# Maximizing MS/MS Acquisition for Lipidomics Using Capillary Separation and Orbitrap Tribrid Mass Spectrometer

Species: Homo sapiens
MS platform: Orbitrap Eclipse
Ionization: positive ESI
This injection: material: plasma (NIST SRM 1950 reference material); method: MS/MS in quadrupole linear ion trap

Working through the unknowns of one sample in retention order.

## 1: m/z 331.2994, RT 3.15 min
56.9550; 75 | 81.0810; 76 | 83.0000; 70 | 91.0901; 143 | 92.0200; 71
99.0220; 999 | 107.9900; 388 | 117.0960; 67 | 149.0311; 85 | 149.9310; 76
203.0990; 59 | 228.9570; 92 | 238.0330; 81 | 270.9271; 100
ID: Tentative composition C23H39O+.

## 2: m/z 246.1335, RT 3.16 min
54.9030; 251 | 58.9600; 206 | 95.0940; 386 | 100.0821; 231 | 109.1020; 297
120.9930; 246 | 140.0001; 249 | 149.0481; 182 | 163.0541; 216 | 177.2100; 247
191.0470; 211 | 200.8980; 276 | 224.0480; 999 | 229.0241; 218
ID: No confident match or formula.

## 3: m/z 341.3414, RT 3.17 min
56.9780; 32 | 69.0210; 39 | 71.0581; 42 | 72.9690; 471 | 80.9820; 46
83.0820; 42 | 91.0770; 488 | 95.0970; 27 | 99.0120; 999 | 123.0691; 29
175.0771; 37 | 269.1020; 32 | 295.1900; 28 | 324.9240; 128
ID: Tentative composition C22H45O2+. Some main peaks are unassigned, so the spectrum may be mixed.

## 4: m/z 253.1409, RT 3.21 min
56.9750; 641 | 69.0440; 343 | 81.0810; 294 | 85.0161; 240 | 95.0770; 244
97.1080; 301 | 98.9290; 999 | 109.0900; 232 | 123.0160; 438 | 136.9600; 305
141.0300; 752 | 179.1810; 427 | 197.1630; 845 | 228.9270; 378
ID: Unassigned.

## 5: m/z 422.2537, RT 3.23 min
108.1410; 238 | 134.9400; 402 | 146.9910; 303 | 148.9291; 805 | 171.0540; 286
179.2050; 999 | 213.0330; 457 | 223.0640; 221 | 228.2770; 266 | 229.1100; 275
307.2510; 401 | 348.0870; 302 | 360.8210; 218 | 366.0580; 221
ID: Tentative composition C23H36NO6+.

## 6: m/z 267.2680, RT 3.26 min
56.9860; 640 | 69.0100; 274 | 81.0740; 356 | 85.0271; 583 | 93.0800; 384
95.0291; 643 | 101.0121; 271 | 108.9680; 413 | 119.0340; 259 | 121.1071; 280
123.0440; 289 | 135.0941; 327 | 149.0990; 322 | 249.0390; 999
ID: No annotation.

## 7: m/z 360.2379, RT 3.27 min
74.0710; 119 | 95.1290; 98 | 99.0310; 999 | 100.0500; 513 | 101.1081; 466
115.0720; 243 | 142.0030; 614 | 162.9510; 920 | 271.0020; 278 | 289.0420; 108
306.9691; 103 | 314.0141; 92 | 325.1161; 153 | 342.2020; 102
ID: No annotation.

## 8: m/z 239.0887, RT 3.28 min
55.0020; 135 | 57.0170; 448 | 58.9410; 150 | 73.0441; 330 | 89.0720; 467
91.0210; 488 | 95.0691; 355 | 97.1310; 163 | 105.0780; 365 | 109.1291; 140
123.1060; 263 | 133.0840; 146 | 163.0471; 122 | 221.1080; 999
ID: Tentative composition C10H16NaO5+. This ion alone may not settle the call. Some main peaks are unassigned, so the spectrum may be mixed.

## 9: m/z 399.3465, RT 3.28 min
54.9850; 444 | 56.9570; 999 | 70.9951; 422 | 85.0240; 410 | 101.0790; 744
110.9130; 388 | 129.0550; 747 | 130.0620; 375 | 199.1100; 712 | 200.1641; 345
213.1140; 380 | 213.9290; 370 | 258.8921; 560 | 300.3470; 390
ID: Tentative composition C24H47O4+. Some main peaks are unassigned, so the spectrum may be mixed.

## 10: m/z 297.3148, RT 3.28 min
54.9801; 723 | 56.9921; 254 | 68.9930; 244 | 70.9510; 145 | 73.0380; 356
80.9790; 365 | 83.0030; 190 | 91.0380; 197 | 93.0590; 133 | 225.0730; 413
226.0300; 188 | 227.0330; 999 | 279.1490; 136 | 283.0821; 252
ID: No confident match or formula.

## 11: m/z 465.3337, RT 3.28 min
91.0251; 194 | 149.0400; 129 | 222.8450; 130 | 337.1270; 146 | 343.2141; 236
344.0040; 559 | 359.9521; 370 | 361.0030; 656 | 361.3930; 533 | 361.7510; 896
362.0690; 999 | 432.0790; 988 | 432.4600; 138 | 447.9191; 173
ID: Tentative composition C26H50KO4+. This ion alone may not settle the call. Some main peaks are unassigned, so the spectrum may be mixed.

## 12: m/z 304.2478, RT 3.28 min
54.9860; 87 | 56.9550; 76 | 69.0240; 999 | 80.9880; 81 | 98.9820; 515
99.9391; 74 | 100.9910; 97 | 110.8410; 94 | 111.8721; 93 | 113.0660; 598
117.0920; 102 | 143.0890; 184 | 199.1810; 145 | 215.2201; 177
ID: Tentative composition C16H34NO4+. This ion alone may not settle the call. Some main peaks are unassigned, so the spectrum may be mixed.

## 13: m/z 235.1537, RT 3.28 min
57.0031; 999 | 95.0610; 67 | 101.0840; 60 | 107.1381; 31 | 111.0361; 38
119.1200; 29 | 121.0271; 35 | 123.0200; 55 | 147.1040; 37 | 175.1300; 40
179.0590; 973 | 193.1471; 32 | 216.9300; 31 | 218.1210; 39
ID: The ion is C11H23O5+. This scan alone may not settle the call.

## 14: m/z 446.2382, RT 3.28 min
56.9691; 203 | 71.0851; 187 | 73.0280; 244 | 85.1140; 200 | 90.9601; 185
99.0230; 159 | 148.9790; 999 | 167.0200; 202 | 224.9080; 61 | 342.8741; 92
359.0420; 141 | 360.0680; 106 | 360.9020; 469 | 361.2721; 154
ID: Unassigned.

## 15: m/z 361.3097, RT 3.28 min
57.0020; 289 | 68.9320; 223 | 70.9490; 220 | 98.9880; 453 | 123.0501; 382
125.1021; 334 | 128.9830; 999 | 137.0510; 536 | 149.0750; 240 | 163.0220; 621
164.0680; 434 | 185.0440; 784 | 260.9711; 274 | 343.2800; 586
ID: No confident match or formula.

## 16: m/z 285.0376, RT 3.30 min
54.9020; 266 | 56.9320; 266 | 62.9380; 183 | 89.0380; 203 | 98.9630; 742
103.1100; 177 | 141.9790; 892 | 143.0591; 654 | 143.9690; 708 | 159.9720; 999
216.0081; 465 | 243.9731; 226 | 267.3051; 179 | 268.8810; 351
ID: No confident match or formula.

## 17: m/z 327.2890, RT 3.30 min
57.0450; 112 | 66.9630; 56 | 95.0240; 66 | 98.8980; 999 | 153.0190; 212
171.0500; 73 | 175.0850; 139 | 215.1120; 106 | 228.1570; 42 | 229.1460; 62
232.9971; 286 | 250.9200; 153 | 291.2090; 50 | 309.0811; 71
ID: No confident match or formula.

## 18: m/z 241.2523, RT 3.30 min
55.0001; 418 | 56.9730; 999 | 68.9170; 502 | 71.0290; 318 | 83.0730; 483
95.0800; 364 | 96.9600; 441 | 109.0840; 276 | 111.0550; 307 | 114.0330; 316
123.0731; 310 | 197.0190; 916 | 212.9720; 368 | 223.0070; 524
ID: No annotation.

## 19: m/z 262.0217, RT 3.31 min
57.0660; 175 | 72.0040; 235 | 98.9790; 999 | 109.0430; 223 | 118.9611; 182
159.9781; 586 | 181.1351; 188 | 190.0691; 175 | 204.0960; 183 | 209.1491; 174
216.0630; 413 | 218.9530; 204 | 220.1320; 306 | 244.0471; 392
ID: Unassigned.

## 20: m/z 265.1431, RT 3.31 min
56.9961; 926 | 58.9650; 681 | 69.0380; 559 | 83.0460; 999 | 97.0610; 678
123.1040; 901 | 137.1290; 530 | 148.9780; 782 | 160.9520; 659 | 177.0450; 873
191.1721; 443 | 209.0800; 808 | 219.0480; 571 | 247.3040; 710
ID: Precursor loses C4H8 to 209.0800.

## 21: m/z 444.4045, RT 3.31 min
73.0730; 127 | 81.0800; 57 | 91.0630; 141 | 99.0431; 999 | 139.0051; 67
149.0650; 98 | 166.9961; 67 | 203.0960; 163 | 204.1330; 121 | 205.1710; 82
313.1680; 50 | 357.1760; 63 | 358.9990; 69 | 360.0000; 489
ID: Tentative composition C26H54NO4+. Confidence 0.77.
Fragment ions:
  99.0431 C5H7O2+

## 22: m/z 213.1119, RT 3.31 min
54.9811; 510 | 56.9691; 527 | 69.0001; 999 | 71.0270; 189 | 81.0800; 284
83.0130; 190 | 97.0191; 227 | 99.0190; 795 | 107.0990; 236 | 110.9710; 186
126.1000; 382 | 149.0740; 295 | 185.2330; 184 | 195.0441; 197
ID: Unassigned.

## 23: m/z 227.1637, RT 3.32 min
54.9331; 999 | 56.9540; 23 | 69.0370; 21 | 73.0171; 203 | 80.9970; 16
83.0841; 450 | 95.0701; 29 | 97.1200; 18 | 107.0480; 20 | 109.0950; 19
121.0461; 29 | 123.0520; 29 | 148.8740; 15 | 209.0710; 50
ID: The ion is C13H23O3+. This scan alone may not settle the call. Some main peaks are unassigned, so the spectrum may be mixed.

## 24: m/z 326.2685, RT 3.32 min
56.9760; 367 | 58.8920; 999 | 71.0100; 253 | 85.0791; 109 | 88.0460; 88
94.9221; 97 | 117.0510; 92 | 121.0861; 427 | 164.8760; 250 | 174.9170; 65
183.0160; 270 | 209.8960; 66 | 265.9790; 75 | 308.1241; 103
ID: Tentative composition C19H36NO3+. This scan alone may not settle the call. Some main peaks are unassigned, so the spectrum may be mixed.

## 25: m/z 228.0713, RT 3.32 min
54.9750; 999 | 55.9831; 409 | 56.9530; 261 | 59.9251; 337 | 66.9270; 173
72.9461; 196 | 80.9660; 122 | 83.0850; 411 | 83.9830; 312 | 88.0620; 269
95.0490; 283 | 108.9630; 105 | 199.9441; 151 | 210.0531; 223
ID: Unknown.

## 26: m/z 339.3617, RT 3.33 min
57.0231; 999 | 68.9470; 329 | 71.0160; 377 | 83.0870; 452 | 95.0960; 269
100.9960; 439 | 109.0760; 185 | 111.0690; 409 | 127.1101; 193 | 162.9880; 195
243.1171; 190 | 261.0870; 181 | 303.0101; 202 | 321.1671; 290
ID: No confident match or formula.

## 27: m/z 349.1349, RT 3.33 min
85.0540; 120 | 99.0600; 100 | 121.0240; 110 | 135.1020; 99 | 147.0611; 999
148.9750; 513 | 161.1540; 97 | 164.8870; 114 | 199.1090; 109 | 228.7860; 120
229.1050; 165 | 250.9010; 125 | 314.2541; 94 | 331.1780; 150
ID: Tentative composition C22H22O2P+. This scan alone may not settle the call. Some main peaks are unassigned, so the spectrum may be mixed.

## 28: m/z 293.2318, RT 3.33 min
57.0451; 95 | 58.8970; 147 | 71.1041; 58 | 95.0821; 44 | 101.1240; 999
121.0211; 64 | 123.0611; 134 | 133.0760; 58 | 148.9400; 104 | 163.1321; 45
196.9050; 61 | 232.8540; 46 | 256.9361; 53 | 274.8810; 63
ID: Unknown.

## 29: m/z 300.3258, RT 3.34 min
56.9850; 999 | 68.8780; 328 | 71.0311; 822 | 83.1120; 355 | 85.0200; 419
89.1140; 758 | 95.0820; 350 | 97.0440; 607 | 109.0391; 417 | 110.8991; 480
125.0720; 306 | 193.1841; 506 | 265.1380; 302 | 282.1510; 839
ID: No confident match or formula.
